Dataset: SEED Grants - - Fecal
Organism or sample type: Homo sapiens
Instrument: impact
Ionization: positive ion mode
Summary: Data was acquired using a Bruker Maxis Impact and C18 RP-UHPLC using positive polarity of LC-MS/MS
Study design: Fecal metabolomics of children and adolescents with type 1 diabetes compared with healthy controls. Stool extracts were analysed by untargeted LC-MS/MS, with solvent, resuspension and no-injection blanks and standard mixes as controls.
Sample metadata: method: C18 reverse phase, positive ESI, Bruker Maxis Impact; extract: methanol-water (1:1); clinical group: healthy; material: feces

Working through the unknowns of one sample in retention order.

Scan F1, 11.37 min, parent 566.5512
strong (>30%): 226.9515 266.2827 [C18H36N+] 282.2791 [C18H36NO+] 284.2940 [C18H38NO+] 548.5386 [C36H70NO2+ loss of H2O] 549.5444 564.4401
medium (5-30%): 81.0697 [C6H9+] 90.9777 95.0866 [C7H11+] 109.1013 [C8H13+] 135.1195 158.9672 165.0812 254.2827 [C17H36N+] 264.2692 [C18H34N+] 265.2521 [C18H33O+] 267.2874 283.2808 285.2794 [C18H37O2+] 285.2983 300.2897 [C18H38NO2+] 302.3056 [C18H40NO2+] 306.2791 [C20H36NO+] 307.2812 530.5286 [C36H68NO+ loss of 2 H2O] 546.5228 548.4285 563.5118 566.5503 [C36H72NO3+ precursor]
weak (<5%): 123.1171 [C9H15+] 247.2403 [C18H31+] 301.2918 312.3244 [C20H42NO+] 531.5345 550.5494
Assignment: Tentatively the lipid Cer 36:1;O2 (C36H71NO3, [M+H]+).

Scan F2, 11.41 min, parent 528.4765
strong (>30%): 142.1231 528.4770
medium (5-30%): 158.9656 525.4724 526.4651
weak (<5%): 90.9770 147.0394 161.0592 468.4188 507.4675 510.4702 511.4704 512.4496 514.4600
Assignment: Neutral losses: H2O to 510.4702. Formula candidates: C35H62NO2+ 0.65. Top candidate: [M+H]+ of C35H61NO2. Under C35H62NO2+: assigned ions: 514.4600 C34H60NO2+, 512.4496 C34H58NO2+, 510.4702 C35H60NO+, 468.4188 C32H54NO+, 161.0592 C10H9O2+, 142.1231 C8H16NO+. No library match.

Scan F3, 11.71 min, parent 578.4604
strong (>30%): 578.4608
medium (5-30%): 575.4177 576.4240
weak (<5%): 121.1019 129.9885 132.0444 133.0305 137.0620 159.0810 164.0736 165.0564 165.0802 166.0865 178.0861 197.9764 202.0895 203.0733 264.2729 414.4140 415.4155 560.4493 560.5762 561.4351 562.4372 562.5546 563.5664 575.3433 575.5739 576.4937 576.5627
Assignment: Neutral losses: NH3 to 561.4351, H2O to 560.4493. Formula: undetermined. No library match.

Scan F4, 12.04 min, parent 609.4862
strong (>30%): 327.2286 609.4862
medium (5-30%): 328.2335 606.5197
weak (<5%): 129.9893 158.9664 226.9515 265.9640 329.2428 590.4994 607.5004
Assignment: Formula candidates: C33H70O7P+ 0.22. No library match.

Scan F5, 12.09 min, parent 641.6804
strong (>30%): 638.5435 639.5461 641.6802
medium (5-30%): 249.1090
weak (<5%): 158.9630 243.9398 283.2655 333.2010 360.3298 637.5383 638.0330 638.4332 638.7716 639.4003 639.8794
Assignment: Reads as inorganic or metal-containing ion.

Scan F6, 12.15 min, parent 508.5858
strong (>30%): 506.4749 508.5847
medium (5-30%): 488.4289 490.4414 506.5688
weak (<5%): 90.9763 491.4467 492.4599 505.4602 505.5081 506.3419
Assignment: Ion formula probably C35H74N+. This scan alone may not settle the call.
